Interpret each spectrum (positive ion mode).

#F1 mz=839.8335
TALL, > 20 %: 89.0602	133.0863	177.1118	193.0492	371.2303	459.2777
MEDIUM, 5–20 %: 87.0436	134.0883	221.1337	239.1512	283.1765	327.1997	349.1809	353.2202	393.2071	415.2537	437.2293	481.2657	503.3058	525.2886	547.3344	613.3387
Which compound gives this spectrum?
Small ions: 89.0602 C4H9O2+. RT 4.0 min.

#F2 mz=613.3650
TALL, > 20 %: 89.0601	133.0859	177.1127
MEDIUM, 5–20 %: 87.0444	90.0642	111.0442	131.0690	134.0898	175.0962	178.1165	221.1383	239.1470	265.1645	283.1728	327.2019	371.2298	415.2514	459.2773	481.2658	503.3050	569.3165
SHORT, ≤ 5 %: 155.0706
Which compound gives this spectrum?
Ion formula probably C26H53N4O12+. Another ion of the same compound would help confirm this. Confidence 0.54. RT 3.9 min.
Peak assignments: 327.2019 = C14H31O8+; 265.1645 = C12H25O6+; 221.1383 = C10H21O5+; 177.1127 = C8H17O4+; 175.0962 = C8H15O4+; 155.0706 = C8H11O3+; 111.0442 = C6H7O2+; 89.0601 = C4H9O2+; 87.0444 = C4H7O2+

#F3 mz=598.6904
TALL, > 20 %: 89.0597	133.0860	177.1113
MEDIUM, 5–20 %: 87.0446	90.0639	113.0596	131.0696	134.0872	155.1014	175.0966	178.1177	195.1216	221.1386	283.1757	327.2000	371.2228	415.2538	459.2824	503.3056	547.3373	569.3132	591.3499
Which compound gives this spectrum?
Small ions: 113.0596 C6H9O2+, 89.0597 C4H9O2+, 87.0446 C4H7O2+. RT 3.9 min.

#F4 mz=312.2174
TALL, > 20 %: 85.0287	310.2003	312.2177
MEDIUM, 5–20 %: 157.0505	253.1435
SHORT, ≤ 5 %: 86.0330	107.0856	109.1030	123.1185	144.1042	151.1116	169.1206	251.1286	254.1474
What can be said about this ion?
The ion is C17H30NO4+. This scan alone may not settle the call. Confidence 0.91. RT 3.9 min.
Peak assignments: 312.2177 = C17H30NO4+ (precursor); 253.1435 = C14H21O4+ loss of C3H9N; 157.0505 = C7H9O4+ loss of C10H21N; 151.1116 = C10H15O+ loss of C7H15NO3; 107.0856 = C8H11+; 85.0287 = C4H5O2+

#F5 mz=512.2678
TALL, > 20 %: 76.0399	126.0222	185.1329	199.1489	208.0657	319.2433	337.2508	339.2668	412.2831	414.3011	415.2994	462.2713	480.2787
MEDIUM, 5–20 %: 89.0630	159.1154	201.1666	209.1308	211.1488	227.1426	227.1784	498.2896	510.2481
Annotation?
Ion formula probably C26H42NO7S+. RT 4.0 min.

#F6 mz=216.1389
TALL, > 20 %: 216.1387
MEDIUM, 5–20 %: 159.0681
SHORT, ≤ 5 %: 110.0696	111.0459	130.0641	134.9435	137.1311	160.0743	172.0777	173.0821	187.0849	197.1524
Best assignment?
Likely formula C14H17NO ([M+H]+, ion C14H18NO+). This scan alone may not settle the call. Confidence 0.91. RT 4.0 min.
Peak assignments: 216.1387 = C14H18NO+ (precursor); 159.0681 = C10H9NO+•

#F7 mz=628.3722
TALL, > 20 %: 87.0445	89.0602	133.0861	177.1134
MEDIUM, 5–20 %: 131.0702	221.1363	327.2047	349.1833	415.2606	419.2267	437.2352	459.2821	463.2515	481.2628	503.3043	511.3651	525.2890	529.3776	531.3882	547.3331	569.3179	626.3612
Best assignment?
Small ions: 131.0702 C6H11O3+, 89.0602 C4H9O2+, 87.0445 C4H7O2+. RT 3.9 min.

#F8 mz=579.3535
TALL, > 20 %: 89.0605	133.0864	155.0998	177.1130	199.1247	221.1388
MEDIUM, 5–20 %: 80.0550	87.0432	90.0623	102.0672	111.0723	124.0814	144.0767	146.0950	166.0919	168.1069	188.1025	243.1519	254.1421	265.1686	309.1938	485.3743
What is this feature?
Ion formula probably C32H51O9+. This scan alone may not settle the call. Confidence 0.87. RT 4.0 min.
Peak assignments: 87.0432 = C4H7O2+

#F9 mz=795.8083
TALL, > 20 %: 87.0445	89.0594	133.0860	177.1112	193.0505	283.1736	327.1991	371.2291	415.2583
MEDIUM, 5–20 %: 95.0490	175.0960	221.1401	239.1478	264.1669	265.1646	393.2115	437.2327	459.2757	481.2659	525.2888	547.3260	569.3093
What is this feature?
Small ions: 95.0490 C6H7O+, 89.0594 C4H9O2+, 87.0445 C4H7O2+. RT 3.9 min.

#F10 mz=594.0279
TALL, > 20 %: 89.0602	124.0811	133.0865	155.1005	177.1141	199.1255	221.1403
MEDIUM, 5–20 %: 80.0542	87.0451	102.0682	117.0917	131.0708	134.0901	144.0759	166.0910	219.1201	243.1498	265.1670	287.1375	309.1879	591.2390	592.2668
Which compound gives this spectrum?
Small ions: 131.0708 C6H11O3+, 117.0917 C6H13O2+, 89.0602 C4H9O2+. RT 4.1 min.

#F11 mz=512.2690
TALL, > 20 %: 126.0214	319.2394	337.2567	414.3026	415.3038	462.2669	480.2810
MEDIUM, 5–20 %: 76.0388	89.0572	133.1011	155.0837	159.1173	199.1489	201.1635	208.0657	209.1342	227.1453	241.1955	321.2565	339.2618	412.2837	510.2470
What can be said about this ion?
Ion formula probably C26H42NO7S+. RT 4.0 min.

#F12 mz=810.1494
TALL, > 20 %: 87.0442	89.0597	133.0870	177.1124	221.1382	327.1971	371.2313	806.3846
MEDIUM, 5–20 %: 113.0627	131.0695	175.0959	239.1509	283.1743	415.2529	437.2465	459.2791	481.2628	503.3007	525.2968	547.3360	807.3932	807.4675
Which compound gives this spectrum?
Small ions: 89.0597 C4H9O2+, 87.0442 C4H7O2+. RT 3.9 min.

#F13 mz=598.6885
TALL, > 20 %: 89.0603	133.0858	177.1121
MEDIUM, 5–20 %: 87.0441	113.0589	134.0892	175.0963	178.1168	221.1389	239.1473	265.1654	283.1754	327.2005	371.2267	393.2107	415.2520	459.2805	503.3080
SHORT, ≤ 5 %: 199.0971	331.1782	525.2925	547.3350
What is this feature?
Small ions: 89.0603 C4H9O2+, 87.0441 C4H7O2+. RT 3.9 min.

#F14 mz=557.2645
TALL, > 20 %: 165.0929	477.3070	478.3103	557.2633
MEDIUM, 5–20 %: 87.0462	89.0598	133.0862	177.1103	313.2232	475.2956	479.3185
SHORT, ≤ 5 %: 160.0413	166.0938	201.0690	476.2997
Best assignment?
Losses from the precursor: SO3 to 477.3070. Small ions: 89.0598 C4H9O2+. RT 3.9 min.

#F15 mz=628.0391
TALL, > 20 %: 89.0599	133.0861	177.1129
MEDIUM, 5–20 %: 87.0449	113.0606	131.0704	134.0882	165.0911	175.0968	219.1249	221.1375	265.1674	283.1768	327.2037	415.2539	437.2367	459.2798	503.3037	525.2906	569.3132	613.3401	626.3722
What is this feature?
Small ions: 131.0704 C6H11O3+, 89.0599 C4H9O2+. RT 3.9 min.

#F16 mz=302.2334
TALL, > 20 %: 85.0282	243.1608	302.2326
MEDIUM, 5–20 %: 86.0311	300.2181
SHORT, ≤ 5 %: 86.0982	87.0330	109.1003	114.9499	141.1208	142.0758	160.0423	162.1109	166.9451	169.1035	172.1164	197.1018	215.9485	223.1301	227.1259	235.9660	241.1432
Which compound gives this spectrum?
The ion is C16H32NO4+. This scan alone may not settle the call. Confidence 0.93. RT 4.1 min.
Peak assignments: 302.2326 = C16H32NO4+ (precursor); 85.0282 = C4H5O2+

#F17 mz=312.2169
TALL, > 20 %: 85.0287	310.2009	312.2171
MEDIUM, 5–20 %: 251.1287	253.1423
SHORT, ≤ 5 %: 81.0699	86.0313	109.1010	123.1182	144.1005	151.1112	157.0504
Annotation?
The ion is C17H30NO4+. RT 3.9 min.

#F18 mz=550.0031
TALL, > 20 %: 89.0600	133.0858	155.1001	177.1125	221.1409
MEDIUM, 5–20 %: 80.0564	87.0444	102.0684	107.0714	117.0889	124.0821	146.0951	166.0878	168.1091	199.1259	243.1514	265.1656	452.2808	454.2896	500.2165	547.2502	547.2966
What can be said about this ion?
Small ions: 89.0600 C4H9O2+, 87.0444 C4H7O2+. RT 4.0 min.

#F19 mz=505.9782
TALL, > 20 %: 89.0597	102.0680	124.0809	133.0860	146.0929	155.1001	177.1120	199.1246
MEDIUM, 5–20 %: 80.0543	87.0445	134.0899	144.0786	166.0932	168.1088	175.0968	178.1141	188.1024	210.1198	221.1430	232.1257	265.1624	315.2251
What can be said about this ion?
Small ions: 146.0929 C5H12N3O2+, 89.0597 C4H9O2+, 87.0445 C4H7O2+. RT 4.0 min.

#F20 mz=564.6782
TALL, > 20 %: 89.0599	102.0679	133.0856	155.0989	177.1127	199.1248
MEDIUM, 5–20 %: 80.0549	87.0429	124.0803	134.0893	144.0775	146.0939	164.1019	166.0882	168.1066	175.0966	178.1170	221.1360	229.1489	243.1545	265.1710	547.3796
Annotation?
Small ions: 144.0775 C5H10N3O2+, 89.0599 C4H9O2+. RT 4.0 min.

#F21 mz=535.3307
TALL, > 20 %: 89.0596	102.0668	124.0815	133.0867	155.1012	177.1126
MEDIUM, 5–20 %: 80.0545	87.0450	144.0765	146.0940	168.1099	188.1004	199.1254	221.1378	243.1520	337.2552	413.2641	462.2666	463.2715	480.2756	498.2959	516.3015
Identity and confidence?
Small ions: 102.0668 C3H8N3O+, 89.0596 C4H9O2+. RT 4.0 min.

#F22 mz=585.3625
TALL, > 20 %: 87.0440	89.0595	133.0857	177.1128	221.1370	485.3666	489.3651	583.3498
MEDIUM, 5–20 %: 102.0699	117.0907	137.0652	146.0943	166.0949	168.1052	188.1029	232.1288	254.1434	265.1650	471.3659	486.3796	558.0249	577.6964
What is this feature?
Small ions: 117.0907 C6H13O2+, 89.0595 C4H9O2+, 87.0440 C4H7O2+. RT 4.1 min.

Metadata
Sample origin: Homo sapiens
Mass spectrometer: maXis impact HD
Method: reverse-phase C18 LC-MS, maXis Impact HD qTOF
Extract: 90% ethanol-water
Material: stool (fecal swab)
Data set: American Gut Phase 1 - Metabolomics
Accession: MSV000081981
